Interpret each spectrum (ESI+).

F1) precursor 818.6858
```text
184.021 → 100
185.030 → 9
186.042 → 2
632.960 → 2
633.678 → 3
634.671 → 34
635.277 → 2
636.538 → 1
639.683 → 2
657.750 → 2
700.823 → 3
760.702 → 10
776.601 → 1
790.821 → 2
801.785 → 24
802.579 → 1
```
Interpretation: Tentative composition C50H92NO7+. This scan alone may not settle the call. Much of the strong signal is not assigned to this ion. Retention time: 62.3 min.

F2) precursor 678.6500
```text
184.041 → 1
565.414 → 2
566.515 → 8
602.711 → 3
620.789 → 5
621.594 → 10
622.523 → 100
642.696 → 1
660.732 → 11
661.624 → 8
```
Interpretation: Likely inorganic or metal-containing ion. Retention time: 62.4 min.

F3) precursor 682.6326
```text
90.055 → 2
93.070 → 1
95.086 → 5 = C7H11+
97.101 → 3
107.086 → 1
109.101 → 3
111.117 → 2
121.101 → 2
123.117 → 3
135.117 → 2
247.241 → 1
252.269 → 11 = C17H34N+
264.269 → 43 = C18H34N+
265.253 → 19 = C18H33O+
270.279 → 3
280.264 → 1
282.279 → 100 = C18H36NO+
300.290 → 47 = C18H38NO2+
318.301 → 6 = C18H40NO3+
378.373 → 2
382.368 → 1
406.367 → 2
424.378 → 5 = C26H50NO3+
616.599 → 1
628.604 → 5 = C42H78NO2+ (loss of 3 H2O)
646.614 → 32 = C42H80NO3+ (loss of 2 H2O)
664.624 → 65 = C42H82NO4+ (loss of H2O)
682.629 → 1 = C42H84NO5+ (precursor)
```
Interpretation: Tentatively the lipid Cer 42:1;O4 (C42H83NO5, [M+H]+). Retention time: 62.3 min.

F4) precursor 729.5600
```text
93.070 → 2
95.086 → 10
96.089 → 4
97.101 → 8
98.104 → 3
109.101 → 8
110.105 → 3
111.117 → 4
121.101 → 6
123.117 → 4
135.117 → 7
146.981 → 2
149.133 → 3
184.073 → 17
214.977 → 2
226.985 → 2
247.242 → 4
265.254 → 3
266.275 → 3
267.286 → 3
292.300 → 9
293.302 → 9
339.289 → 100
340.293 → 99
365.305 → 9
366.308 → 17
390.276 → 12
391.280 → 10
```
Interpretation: Low-mass fragments fit 135.117 C10H15+, 121.101 C9H13+, 109.101 C8H13+, 97.101 C7H13+, 95.086 C7H11+. Retention time: 62.7 min.

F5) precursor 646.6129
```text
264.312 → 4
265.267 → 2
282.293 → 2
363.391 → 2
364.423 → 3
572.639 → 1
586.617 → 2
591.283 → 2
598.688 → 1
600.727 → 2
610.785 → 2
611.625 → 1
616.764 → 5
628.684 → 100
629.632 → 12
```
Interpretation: Likely inorganic or metal-containing ion. Retention time: 62.9 min.

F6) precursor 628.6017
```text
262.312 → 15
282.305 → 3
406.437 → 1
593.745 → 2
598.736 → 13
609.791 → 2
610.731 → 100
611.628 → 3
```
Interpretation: Ion formula C42H78NO2+; adduct and structure open. This scan alone may not settle the call. Much of the strong signal is not assigned to this ion. Retention time: 62.8 min.

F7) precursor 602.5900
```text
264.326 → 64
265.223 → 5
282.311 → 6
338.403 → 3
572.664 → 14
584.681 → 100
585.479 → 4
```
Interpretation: Ion formula C40H76NO2+; adduct and structure open. This scan alone may not settle the call. Much of the strong signal is not assigned to this ion. Retention time: 62.3 min.

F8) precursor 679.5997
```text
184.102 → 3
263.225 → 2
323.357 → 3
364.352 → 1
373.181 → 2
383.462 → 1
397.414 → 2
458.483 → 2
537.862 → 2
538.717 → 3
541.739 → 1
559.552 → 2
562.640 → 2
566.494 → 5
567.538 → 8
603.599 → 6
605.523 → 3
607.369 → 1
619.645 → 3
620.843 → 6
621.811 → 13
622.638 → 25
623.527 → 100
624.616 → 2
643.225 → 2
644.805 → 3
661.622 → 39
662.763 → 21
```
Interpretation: Likely inorganic or metal-containing ion. Retention time: 62.4 min.

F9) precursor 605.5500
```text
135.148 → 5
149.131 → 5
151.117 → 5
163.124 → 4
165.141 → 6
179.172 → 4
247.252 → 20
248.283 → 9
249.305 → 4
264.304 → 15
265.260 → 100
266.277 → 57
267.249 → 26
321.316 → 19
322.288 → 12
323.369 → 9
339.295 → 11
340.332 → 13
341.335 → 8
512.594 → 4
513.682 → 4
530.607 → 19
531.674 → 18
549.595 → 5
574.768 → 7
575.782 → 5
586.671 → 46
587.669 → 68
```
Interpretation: Tentative composition C39H73O4+. Retention time: 62.4 min.

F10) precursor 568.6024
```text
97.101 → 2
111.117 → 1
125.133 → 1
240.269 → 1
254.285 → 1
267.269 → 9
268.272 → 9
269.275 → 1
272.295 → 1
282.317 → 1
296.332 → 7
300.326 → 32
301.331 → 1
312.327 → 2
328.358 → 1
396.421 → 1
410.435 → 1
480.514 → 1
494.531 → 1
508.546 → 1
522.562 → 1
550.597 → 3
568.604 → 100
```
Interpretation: Tentative formulas, best first: C37H78NO2+ (82% of fragment height). Top candidate: [M+H]+ of C37H77NO2. If C37H78NO2+: fragments: 522.562 C35H72NO+, 508.546 C34H70NO+, 494.531 C33H68NO+, 312.327 C20H42NO+, 300.326 C19H42NO+, 296.332 C20H42N+, 267.269 C18H35O+, 97.101 C7H13+. Retention time: 62.4 min.

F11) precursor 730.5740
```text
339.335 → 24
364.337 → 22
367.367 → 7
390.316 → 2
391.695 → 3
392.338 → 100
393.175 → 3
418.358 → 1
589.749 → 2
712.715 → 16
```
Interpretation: Ion formula C41H81NO7P+; adduct and structure open. This scan alone may not settle the call. Retention time: 62.4 min.

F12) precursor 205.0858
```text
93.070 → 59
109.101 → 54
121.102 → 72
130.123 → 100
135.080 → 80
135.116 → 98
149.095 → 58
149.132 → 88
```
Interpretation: Tentative composition C12H13O3+. Retention time: 62.7 min.

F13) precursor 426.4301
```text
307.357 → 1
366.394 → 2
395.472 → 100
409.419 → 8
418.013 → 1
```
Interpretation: Ion formula C27H56NO2+; adduct and structure open. This scan alone may not settle the call. Much of the strong signal is not assigned to this ion. Retention time: 62.9 min.

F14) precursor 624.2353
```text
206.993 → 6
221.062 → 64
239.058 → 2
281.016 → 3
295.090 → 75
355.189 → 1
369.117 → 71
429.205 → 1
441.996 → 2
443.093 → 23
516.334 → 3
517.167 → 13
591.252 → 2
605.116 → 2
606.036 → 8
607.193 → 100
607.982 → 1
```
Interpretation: Likely siloxane background ion. This scan alone may not settle the call. Retention time: 62.2 min.

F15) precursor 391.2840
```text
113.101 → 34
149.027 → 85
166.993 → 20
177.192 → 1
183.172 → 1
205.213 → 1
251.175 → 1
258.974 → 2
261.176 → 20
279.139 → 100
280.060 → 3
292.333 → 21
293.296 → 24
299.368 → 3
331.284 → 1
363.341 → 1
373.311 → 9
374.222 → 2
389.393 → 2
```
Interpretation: Tentative composition C24H39O4+. Much of the strong signal is not assigned to this ion. Retention time: 62.4 min.

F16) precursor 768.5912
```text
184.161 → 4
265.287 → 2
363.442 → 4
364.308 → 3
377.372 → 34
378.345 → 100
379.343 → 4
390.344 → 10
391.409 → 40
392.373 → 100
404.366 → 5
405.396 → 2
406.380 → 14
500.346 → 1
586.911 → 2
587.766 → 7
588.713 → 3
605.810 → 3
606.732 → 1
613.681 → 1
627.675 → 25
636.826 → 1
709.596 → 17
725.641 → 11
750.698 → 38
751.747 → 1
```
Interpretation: Tentative composition C44H83NO7P+. Much of the strong signal is not assigned to this ion. Retention time: 62.4 min.

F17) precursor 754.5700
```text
93.070 → 4
95.086 → 6 = C7H11+
97.101 → 2
107.086 → 3
109.101 → 3
119.086 → 2
121.101 → 4
123.117 → 2
129.055 → 2
133.101 → 2
135.117 → 4
149.133 → 2
159.117 → 2
164.009 → 2
173.133 → 2
184.074 → 2
205.195 → 5 = C15H25+
266.285 → 4
271.242 → 6 = C20H31+
294.316 → 4 = C20H40N+
363.290 → 56 = C23H39O3+
364.261 → 15
365.305 → 51
390.276 → 8
391.321 → 100 = C25H43O3+
392.292 → 14
711.524 → 3
736.565 → 2
```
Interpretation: Tentative composition C41H82NNaO7P+. This ion alone may not settle the call. Retention time: 62.6 min.

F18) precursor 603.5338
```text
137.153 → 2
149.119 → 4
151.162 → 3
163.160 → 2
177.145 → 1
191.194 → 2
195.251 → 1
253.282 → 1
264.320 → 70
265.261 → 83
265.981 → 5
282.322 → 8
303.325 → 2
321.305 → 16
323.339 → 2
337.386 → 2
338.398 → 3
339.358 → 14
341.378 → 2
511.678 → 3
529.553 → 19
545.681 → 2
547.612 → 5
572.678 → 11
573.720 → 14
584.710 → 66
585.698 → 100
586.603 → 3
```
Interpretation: Tentative composition C39H71O4+. This scan alone may not settle the call. Much of the strong signal is not assigned to this ion. Retention time: 62.3 min.

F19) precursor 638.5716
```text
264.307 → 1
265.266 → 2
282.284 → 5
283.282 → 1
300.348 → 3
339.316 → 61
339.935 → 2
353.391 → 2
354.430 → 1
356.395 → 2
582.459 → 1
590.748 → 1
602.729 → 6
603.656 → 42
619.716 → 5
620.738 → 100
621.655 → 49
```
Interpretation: Ion formula C39H76NO5+; adduct and structure open. This scan alone may not settle the call. Much of the strong signal is not assigned to this ion. Retention time: 62.2 min.

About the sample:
Organism or sample type: Homo sapiens
Acquired on: LTQ Orbitrap Velos
This injection: method: lipidomics, positive mode, LC-MS/MS, LTQ Orbitrap Velos; material: primary human airway epithelial cells; extract: MPLEx chloroform/methanol, lipid phase; treatment: icMERS-CoV infection; time: 36 h
Dataset: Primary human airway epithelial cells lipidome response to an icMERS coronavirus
